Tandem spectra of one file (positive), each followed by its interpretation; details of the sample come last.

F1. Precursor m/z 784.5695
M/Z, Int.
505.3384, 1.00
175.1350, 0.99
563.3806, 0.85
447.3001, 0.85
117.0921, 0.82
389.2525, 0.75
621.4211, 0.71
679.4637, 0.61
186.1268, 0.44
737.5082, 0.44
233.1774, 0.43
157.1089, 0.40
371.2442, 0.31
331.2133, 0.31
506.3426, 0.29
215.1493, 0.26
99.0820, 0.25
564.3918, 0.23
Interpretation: Best ion formula, uncertain: C44H83NO6PS+. This scan alone may not settle the call. Retention time: 577 s.

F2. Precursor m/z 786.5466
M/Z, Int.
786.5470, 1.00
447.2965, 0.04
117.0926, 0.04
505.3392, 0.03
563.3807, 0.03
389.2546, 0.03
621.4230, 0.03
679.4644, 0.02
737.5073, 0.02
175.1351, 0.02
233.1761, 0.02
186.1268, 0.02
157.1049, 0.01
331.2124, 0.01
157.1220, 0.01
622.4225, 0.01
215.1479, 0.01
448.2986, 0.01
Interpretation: Best ion formula, uncertain: C44H78NNaO7P+. Another ion of the same compound would help confirm this. Retention time: 580 s.

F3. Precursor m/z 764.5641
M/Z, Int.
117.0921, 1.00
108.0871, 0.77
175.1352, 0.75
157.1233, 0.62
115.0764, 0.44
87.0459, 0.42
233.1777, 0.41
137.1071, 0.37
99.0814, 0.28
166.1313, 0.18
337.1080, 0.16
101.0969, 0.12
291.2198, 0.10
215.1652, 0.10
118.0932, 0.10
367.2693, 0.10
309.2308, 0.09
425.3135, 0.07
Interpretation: A weak lead: PC O-36:6, C44H78NO7P, [M+H]+. This scan alone may not settle the call. Retention time: 580 s.

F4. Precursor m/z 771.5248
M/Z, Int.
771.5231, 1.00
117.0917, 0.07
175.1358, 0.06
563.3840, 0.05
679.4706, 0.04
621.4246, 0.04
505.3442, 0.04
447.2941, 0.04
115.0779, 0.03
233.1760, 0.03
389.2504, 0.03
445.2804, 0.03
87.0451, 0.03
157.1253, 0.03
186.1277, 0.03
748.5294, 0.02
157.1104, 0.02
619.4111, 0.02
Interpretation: Fragments with one fitting formula: 87.0451 C4H7O2+. Retention time: 585 s.

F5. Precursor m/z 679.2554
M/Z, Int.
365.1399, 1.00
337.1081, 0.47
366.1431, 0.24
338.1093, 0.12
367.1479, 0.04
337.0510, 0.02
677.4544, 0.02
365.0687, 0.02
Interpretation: Candidate ion formulas, none certain: C33H43O15+ 0.12. Retention time: 593 s.

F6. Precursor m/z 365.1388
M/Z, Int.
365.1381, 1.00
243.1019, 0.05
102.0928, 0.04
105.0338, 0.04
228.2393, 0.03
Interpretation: Fragments: 243.1019 C15H15O3+, 105.0338 C7H5O+. Best ion formula, uncertain: C22H21O5+. Retention time: 621 s.
Structure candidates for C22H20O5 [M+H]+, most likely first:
0.10 C=C1C(O)C=CC(OC(=O)c2ccccc2)C1COC(=O)c1ccccc1
0.90 not listed

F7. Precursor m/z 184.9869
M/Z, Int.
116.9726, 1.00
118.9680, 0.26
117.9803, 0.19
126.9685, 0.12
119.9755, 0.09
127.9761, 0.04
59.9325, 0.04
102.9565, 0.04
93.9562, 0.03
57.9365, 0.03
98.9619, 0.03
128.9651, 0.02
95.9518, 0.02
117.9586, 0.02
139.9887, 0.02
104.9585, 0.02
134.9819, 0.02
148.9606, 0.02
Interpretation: Likely inorganic or metal-containing ion. Retention time: 635 s.

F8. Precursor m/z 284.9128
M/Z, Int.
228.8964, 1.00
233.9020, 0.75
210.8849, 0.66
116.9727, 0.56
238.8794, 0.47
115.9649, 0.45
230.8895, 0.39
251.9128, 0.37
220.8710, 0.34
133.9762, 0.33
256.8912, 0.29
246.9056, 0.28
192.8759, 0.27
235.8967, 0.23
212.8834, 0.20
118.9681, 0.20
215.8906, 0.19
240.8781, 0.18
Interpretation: Likely inorganic or metal-containing ion. Retention time: 641 s.

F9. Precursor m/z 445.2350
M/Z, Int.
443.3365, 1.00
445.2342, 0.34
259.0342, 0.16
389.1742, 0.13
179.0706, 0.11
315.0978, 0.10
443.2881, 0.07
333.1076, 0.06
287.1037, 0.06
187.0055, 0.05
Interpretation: Precursor loses C4H8 to 389.1742. Main product ions: 389.1742 C16H31NaO7P+, 259.0342 C8H13NaO6P+, 179.0706 C10H11O3+. Best ion formula, uncertain: C20H39NaO7P+. Much of the strong signal is not assigned to this ion. Retention time: 661 s.

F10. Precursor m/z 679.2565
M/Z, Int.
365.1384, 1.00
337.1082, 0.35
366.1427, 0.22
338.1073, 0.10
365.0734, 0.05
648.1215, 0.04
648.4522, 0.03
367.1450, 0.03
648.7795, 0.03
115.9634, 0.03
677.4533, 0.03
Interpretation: Candidate ion formulas, none certain: C33H43O15+ 0.31; C31H44NaO15+ 0.10. Retention time: 664 s.

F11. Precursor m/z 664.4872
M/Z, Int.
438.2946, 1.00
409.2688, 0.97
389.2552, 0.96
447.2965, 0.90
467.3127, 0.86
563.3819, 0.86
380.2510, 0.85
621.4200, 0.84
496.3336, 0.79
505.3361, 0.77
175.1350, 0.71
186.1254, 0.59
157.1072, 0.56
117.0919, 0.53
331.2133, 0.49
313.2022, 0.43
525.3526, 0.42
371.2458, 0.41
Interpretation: Best ion formula, uncertain: C35H71NO8P+. Another ion of the same compound would help confirm this. Retention time: 671 s.

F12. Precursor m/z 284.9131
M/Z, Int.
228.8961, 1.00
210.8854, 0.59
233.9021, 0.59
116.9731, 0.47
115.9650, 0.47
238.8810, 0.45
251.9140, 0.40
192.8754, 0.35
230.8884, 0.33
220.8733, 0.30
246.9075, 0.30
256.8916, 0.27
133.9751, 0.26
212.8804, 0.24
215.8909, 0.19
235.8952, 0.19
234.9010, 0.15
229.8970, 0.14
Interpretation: Likely inorganic or metal-containing ion. Retention time: 674 s.

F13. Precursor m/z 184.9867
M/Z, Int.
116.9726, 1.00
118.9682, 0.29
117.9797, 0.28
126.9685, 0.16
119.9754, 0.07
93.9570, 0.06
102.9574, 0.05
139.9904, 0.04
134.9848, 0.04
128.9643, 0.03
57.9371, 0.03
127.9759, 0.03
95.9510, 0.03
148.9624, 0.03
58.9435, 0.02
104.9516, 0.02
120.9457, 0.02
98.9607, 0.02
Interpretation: Likely inorganic or metal-containing ion. Retention time: 679 s.

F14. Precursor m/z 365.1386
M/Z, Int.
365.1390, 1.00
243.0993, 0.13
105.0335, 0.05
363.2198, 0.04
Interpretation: Best ion formula, uncertain: C20H22NaO5+. This scan alone may not settle the call. Retention time: 685 s.

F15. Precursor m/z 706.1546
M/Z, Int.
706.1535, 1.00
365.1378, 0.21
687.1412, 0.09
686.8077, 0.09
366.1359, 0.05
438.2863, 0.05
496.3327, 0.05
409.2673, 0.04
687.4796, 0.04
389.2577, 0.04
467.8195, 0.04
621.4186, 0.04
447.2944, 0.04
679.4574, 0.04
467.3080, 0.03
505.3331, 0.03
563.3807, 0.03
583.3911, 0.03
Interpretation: Not annotated. Retention time: 705 s.

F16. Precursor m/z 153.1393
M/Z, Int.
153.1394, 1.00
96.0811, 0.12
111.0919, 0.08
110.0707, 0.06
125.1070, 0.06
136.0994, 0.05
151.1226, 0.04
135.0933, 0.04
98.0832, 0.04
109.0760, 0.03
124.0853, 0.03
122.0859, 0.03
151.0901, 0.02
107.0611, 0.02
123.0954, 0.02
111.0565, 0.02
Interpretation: Precursor loses C2H4 to 125.1070, C3H6 to 111.0919. Main product ions: 125.1070 C7H13N2+, 111.0919 C6H11N2+, 96.0811 C6H10N+. The ion is C9H17N2+. Retention time: 728 s.

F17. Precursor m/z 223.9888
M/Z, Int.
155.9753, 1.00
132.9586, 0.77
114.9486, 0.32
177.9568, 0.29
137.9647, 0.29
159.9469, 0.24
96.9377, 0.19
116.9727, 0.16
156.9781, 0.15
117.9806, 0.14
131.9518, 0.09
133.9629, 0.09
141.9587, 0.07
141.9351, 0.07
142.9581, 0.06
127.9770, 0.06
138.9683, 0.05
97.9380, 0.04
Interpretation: Likely inorganic or metal-containing ion. Retention time: 728 s.

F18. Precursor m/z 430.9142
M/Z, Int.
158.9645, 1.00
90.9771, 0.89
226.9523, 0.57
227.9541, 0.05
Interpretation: Likely inorganic or metal-containing ion. Retention time: 732 s.

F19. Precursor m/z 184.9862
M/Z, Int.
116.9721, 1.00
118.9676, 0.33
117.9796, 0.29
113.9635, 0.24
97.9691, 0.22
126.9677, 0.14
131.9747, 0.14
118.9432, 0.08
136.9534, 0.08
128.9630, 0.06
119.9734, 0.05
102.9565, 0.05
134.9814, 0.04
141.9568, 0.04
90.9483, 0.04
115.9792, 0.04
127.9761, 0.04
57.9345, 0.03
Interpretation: Likely inorganic or metal-containing ion. Retention time: 734 s.

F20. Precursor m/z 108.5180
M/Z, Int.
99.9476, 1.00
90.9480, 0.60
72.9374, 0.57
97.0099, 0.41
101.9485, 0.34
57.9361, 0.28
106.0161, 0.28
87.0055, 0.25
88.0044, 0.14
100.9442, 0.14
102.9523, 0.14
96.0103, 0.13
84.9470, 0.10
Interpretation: Likely inorganic or metal-containing ion. This scan alone may not settle the call. Retention time: 735 s.

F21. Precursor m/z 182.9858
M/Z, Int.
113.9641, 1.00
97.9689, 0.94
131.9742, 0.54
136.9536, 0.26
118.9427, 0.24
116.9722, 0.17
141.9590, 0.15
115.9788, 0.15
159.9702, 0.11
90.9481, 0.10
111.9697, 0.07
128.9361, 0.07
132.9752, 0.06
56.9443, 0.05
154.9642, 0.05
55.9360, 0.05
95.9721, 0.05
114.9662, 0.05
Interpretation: Likely inorganic or metal-containing ion. Retention time: 745 s.

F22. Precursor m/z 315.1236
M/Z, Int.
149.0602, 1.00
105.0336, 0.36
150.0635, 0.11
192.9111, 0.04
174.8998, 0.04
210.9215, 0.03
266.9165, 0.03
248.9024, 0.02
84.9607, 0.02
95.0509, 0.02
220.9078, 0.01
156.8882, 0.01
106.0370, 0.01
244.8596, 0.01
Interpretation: Likely Diethylene glycol dibenzoate, O=C(OCCOCCOC(=O)c1ccccc1)c1ccccc1 (C18H18O5, [M+H]+). This scan alone may not settle the call. Retention time: 749 s.
Structure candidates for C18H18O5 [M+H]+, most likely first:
0.82 Diethylene glycol dibenzoate, O=C(OCCOCCOC(=O)c1ccccc1)c1ccccc1
0.18 not listed

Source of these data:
Sample origin: Homo sapiens
Mass spectrometer: maXis
Preparation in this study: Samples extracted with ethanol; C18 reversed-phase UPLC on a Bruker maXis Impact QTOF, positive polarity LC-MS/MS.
Clinical group: healthy late preterm infant
Material: feces
Method: C18 RP-UPLC maXis Impact positive mode
MassIVE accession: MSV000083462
